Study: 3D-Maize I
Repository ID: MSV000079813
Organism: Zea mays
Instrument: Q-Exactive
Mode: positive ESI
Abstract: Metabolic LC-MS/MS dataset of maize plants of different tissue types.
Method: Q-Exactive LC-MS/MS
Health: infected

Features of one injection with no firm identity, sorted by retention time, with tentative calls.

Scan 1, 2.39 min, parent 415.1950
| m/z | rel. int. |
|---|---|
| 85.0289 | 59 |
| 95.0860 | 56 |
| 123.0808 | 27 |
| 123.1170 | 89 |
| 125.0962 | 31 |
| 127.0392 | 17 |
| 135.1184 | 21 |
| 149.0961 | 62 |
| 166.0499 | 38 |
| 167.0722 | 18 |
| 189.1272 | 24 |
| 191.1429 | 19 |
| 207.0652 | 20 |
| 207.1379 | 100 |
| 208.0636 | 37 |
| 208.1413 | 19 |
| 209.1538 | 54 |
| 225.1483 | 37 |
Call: Ion C20H31O9+, likely [M+H]+ of C20H30O9; structure open.
Annotated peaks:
225.1483 C13H21O3+
209.1538 C13H21O2+
207.1379 C13H19O2+
207.0652 C11H11O4+
191.1429 C13H19O+
189.1272 C13H17O+
149.0961 C10H13O+
127.0392 C6H7O3+
125.0962 C8H13O+
123.1170 C9H15+
123.0808 C8H11O+
95.0860 C7H11+
85.0289 C4H5O2+

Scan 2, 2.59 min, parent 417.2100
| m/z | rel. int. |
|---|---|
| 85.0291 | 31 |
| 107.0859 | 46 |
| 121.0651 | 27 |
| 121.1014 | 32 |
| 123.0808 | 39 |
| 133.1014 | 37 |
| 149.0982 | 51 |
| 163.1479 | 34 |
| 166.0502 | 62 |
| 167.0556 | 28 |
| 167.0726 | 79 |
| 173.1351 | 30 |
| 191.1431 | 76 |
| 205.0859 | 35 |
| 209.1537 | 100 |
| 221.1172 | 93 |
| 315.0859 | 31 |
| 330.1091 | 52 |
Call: Small ions: 163.1479 C12H19+, 133.1014 C10H13+, 123.0808 C8H11O+, 121.1014 C9H13+, 121.0651 C8H9O+, 107.0859 C8H11+, 85.0291 C4H5O2+.

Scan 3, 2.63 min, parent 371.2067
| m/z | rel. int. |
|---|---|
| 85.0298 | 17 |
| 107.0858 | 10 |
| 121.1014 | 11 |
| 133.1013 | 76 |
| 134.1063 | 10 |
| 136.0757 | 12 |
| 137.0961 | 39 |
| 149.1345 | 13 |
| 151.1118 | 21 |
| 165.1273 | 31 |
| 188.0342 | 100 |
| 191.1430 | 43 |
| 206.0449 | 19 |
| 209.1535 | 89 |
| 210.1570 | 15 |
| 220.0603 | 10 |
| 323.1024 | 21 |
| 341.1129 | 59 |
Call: Ion formula C19H31O7+; adduct and structure open.
Annotated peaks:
209.1535 C13H21O2+
191.1430 C13H19O+
165.1273 C11H17O+
151.1118 C10H15O+
137.0961 C9H13O+
133.1013 C10H13+
121.1014 C9H13+
107.0858 C8H11+

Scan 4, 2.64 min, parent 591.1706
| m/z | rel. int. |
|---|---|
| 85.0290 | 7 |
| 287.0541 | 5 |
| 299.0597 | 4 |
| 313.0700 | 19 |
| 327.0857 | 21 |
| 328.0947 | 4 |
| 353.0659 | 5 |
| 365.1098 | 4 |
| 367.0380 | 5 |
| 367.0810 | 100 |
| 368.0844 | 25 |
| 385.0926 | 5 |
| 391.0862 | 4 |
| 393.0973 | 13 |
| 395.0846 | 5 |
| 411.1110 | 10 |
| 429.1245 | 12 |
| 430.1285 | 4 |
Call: Tentative composition C28H31O14+.
Annotated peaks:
393.0973 C22H17O7+
385.0926 C20H17O8+
367.0810 C20H15O7+
365.1098 C14H21O11+
353.0659 C19H13O7+
327.0857 C18H15O6+
313.0700 C17H13O6+
287.0541 C15H11O6+
85.0290 C4H5O2+

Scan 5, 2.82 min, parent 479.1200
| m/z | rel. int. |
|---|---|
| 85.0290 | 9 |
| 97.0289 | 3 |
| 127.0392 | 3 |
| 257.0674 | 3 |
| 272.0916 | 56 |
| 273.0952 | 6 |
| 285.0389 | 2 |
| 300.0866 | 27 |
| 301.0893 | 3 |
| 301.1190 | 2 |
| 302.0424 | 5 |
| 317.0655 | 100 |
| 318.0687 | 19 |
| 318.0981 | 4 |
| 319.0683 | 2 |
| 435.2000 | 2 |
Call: Ion formula C22H23O12+; adduct and structure open.

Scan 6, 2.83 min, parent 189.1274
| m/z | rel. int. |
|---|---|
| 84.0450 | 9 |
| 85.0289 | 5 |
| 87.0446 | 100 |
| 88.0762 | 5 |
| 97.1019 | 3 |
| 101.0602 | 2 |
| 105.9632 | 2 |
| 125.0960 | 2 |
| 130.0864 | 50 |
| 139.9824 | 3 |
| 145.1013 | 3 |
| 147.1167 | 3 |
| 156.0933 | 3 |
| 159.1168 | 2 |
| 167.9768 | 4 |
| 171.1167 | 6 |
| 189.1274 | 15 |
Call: Tentative composition C13H17O+. Possibly formed in the source. Much of the strong signal is not assigned to this ion.

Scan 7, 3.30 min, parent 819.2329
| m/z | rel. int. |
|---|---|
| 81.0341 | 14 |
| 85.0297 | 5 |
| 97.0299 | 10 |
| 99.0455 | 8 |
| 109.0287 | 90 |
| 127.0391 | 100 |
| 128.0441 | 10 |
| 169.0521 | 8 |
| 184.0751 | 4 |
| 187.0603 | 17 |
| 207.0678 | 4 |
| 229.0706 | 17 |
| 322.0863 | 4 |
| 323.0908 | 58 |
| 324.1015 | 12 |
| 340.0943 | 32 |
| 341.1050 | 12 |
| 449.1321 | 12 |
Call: Small ions: 127.0391 C6H7O3+, 109.0287 C6H5O2+, 81.0341 C5H5O+.

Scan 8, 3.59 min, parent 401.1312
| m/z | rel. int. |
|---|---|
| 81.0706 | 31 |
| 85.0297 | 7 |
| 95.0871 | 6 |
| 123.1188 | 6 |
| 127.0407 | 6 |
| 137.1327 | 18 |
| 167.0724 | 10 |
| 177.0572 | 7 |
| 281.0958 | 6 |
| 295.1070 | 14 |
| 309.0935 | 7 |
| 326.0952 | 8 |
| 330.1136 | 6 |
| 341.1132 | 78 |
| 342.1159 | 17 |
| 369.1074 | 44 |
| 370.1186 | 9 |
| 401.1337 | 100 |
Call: Small ions: 137.1327 C10H17+, 81.0706 C6H9+.

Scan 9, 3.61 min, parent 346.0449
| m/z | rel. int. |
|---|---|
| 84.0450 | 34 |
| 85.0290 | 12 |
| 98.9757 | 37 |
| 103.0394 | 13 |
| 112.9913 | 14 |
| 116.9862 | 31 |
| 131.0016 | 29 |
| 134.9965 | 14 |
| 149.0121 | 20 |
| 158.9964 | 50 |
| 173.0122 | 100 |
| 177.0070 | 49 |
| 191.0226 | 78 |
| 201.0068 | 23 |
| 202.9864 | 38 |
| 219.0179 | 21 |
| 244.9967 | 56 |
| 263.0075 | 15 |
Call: Reads as metal adduct ion.

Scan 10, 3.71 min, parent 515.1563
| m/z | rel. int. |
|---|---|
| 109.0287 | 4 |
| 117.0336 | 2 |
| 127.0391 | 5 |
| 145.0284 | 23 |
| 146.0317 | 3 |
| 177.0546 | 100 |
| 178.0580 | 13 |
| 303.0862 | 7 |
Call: Ion C26H27O11+, likely [M+H]+ of C26H26O11; structure open.
Structure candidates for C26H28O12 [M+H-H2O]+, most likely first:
COc1cc(C=CC(=O)OC2C(O)C(O)C(O)C(OC(=O)C=Cc3ccc(O)c(OC)c3)C2O)ccc1O: 0.09
COc1cc(C=CC(=O)OC2C(O)C(O)C(OC(=O)C=Cc3ccc(O)c(OC)c3)C(O)C2O)ccc1O: 0.06
something else: 0.85
Annotated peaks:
303.0862 C16H15O6+
177.0546 C10H9O3+
145.0284 C9H5O2+
127.0391 C6H7O3+
109.0287 C6H5O2+

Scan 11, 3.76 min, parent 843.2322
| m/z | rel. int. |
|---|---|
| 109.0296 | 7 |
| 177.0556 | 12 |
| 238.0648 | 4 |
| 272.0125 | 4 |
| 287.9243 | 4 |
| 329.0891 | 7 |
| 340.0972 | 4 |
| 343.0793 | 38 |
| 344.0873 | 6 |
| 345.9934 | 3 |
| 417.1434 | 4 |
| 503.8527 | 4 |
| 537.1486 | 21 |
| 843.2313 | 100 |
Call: [M+Na]+ of C38H44O20; a weak lead is COc1cc(C=CC(=O)OCC2OC(COC(C)=O)(OC3OC(COC(C)=O)C(O)C(O)C3OC(C)=O)C(OC(=O)C=Cc3ccc(O)c(OC)c3)C2O)ccc1O or something close to it. A better scan would help confirm this.
Structure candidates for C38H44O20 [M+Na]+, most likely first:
COc1cc(C=CC(=O)OCC2OC(COC(C)=O)(OC3OC(COC(C)=O)C(O)C(O)C3OC(C)=O)C(OC(=O)C=Cc3ccc(O)c(OC)c3)C2O)ccc1O: 0.08
Smiglaside C (Not validated), COc1cc(C=CC(=O)OCC2OC(CO)(OC3OC(COC(C)=O)C(OC(C)=O)C(O)C3OC(C)=O)C(OC(=O)C=Cc3ccc(O)c(OC)c3)C2O)ccc1O: 0.03
something else: 0.89
Annotated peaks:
843.2313 C38H44NaO20+ (precursor)
344.0873 C16H17NaO7+•
343.0793 C16H16NaO7+
177.0556 C10H9O3+

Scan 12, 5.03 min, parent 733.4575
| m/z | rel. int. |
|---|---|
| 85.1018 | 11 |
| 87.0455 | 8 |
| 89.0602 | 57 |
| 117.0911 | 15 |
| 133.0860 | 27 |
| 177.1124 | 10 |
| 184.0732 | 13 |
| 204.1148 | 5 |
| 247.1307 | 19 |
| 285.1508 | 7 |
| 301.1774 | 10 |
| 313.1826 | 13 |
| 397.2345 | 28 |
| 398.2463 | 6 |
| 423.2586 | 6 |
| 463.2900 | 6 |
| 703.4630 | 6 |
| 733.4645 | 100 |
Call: Small ions: 133.0860 C6H13O3+, 117.0911 C6H13O2+, 89.0602 C4H9O2+, 85.1018 C6H13+. Possible markers: 133.0860 (polyethylene glycol unit), 89.0602 (polyethylene glycol unit).

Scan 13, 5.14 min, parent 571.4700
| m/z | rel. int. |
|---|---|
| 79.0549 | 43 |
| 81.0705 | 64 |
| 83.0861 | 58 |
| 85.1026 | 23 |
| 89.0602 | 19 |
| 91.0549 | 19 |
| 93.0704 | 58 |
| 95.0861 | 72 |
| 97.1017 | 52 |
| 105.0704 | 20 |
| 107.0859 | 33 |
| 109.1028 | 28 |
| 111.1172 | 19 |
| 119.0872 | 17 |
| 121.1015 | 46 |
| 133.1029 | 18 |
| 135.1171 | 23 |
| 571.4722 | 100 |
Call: Tentative composition C37H63O4+.
Annotated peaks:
571.4722 C37H63O4+ (precursor)
135.1171 C10H15+
121.1015 C9H13+
111.1172 C8H15+
107.0859 C8H11+
105.0704 C8H9+
97.1017 C7H13+
95.0861 C7H11+
93.0704 C7H9+
91.0549 C7H7+
83.0861 C6H11+
81.0705 C6H9+
79.0549 C6H7+

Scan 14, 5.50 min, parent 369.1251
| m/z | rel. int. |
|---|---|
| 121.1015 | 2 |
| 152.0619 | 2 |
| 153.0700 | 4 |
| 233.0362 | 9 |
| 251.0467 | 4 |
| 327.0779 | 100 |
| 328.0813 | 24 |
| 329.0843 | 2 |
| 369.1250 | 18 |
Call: [M+H]+ of C21H21O4P; best candidate, uncertain: 2-Isopropylphenyl diphenyl phosphate, CC(C)c1ccccc1OP(=O)(Oc1ccccc1)Oc1ccccc1.
Structure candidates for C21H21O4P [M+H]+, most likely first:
2-Isopropylphenyl diphenyl phosphate, CC(C)c1ccccc1OP(=O)(Oc1ccccc1)Oc1ccccc1: 0.57
diphenyl (4-propan-2-ylphenyl) phosphate, CC(C)c1ccc(OP(=O)(Oc2ccccc2)Oc2ccccc2)cc1: 0.06
diphenyl (3-propan-2-ylphenyl) phosphate, CC(C)c1cccc(OP(=O)(Oc2ccccc2)Oc2ccccc2)c1: 0.03
something else: 0.34
Annotated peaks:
369.1250 C21H22O4P+ (precursor)
327.0779 C18H16O4P+ (loss of C3H6)
233.0362 C12H10O3P+
153.0700 C12H9+

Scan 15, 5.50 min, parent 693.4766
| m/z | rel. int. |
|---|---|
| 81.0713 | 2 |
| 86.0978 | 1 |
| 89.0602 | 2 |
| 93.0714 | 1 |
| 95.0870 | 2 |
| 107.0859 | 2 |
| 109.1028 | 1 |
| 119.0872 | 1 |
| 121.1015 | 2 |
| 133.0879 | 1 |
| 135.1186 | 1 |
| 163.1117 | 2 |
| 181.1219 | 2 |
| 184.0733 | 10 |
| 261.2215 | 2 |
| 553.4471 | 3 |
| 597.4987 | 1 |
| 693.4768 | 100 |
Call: Small ions: 121.1015 C9H13+, 107.0859 C8H11+, 89.0602 C4H9O2+. Possible markers: 89.0602 (polyethylene glycol unit).

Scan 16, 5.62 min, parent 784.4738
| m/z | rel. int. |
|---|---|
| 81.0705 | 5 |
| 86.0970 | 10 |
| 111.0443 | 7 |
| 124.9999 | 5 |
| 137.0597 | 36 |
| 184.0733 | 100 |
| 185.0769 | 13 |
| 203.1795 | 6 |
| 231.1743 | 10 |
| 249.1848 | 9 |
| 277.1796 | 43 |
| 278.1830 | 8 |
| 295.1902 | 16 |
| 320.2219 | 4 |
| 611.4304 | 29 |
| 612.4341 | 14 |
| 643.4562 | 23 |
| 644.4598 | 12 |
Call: Neutral losses: C2H8NO4P to 643.4562. Small ions: 111.0443 C6H7O2+, 86.0970 C5H12N+.

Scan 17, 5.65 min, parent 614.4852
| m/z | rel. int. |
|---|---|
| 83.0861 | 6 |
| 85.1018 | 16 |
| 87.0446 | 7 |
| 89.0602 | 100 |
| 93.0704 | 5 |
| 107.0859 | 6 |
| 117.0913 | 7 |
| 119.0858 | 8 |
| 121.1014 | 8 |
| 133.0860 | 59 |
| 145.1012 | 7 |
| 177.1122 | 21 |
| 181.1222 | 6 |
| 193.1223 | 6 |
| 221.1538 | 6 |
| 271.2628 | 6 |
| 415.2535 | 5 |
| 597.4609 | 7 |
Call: Ion C31H68NO10+, likely [M+NH4]+ of C31H64O10; structure open.
Structure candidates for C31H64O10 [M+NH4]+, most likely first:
CCCCCCCCCCCCCOCCOCCOCCOCCOCCOCCOCCOCCOCCO: 0.18
CC(C)CCCCCCCCCCOCCOCCOCCOCCOCCOCCOCCOCCOCCO: 0.07
something else: 0.75
Annotated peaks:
415.2535 C18H39O10+
271.2628 C17H35O2+
221.1538 C14H21O2+
193.1223 C12H17O2+
181.1222 C11H17O2+
177.1122 C8H17O4+
145.1012 C11H13+
133.0860 C6H13O3+
121.1014 C9H13+
119.0858 C9H11+
117.0913 C6H13O2+
107.0859 C8H11+
93.0704 C7H9+
89.0602 C4H9O2+
87.0446 C4H7O2+
85.1018 C6H13+
83.0861 C6H11+

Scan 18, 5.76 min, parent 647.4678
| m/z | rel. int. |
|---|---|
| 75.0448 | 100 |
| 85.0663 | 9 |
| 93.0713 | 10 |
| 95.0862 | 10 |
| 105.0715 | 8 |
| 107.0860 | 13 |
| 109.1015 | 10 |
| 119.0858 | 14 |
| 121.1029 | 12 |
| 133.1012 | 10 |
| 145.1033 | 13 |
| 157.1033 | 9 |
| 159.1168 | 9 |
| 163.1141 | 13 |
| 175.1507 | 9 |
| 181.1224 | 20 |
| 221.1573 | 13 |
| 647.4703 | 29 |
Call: Small ions: 159.1168 C12H15+, 133.1012 C10H13+, 119.0858 C9H11+, 109.1015 C8H13+, 107.0860 C8H11+, 95.0862 C7H11+, 75.0448 C3H7O2+.

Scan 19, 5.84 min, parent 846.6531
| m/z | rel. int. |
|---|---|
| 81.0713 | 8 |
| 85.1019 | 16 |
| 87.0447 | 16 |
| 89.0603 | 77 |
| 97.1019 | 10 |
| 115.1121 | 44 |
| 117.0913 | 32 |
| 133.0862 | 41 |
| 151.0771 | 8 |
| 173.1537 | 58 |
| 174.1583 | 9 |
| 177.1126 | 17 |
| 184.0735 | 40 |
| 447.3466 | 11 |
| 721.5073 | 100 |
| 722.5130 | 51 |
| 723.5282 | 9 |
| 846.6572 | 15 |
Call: Small ions: 133.0862 C6H13O3+, 117.0913 C6H13O2+, 115.1121 C7H15O+, 97.1019 C7H13+, 89.0603 C4H9O2+, 87.0447 C4H7O2+, 85.1019 C6H13+. Possible markers: 133.0862 (polyethylene glycol unit), 89.0603 (polyethylene glycol unit).

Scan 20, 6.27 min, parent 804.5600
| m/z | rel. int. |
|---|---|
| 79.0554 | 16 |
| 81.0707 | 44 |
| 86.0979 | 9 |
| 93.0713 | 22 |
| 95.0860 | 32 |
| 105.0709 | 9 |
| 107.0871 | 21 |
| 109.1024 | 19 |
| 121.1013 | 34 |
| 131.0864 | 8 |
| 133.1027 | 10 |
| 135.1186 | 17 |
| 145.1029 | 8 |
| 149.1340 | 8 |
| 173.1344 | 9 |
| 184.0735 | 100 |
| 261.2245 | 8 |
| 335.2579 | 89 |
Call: Small ions: 131.0864 C10H11+, 121.1013 C9H13+, 95.0860 C7H11+, 81.0707 C6H9+.

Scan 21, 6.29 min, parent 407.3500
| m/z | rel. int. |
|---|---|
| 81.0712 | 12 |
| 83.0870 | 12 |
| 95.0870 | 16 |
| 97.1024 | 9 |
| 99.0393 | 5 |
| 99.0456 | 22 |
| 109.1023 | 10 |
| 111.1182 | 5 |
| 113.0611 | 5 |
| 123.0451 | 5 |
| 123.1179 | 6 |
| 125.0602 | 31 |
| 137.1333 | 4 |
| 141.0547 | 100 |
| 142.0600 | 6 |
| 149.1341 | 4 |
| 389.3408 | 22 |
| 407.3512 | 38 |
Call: Neutral losses: H2O to 389.3408. Small ions: 141.0547 C7H9O3+, 125.0602 C7H9O2+.

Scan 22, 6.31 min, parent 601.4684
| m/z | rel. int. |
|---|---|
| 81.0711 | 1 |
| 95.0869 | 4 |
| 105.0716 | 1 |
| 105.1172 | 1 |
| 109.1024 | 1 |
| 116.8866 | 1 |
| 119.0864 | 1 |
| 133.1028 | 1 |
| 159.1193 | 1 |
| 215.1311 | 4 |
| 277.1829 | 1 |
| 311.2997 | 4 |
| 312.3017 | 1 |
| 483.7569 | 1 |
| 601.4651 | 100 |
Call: Tentative composition C32H66NaO8+. This ion alone may not settle the call.

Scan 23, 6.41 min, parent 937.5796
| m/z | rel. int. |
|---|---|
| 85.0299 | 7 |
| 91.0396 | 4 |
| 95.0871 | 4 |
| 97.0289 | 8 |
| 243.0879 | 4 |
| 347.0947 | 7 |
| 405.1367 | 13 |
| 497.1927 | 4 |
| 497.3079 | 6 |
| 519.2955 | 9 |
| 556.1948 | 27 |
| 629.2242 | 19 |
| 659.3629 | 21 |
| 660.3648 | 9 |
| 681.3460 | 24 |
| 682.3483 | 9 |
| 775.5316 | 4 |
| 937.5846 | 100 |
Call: Small ions: 97.0289 C5H5O2+, 91.0396 C3H7O3+.

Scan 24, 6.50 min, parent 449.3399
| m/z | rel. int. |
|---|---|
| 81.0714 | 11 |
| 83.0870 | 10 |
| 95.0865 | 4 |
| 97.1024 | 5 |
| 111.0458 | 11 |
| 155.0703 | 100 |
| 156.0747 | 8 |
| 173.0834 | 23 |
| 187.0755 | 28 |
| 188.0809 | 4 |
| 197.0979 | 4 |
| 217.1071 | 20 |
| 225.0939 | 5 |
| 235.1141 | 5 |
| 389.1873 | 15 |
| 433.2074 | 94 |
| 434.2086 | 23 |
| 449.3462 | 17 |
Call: Tentative composition C29H46NaO2+. This ion alone may not settle the call. Much of the strong signal is not assigned to this ion.

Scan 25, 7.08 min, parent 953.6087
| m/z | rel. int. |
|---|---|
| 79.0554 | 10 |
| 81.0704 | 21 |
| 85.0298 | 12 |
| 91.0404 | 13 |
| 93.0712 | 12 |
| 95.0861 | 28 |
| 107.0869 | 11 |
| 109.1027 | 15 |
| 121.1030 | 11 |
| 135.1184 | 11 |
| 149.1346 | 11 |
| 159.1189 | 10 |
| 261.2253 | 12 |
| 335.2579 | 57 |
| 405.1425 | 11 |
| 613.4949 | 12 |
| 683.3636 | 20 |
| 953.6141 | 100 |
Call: Small ions: 95.0861 C7H11+, 81.0704 C6H9+.

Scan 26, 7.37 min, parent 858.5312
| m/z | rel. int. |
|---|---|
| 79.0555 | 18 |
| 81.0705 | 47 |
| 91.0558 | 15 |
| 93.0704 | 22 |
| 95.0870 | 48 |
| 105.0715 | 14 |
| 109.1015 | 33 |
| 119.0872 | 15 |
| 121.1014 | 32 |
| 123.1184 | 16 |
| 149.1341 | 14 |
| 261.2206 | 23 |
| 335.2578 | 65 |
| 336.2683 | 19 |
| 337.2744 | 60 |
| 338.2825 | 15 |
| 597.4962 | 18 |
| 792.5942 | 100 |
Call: Small ions: 121.1014 C9H13+, 109.1015 C8H13+, 93.0704 C7H9+, 81.0705 C6H9+.

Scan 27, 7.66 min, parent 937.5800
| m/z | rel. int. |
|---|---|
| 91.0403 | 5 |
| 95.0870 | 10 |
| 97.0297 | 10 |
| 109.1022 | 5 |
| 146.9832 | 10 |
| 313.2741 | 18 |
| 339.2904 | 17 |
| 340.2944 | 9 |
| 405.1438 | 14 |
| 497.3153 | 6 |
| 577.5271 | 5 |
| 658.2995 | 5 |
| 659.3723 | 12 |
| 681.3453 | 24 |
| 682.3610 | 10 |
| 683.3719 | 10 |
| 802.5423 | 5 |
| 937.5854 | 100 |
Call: Unknown.
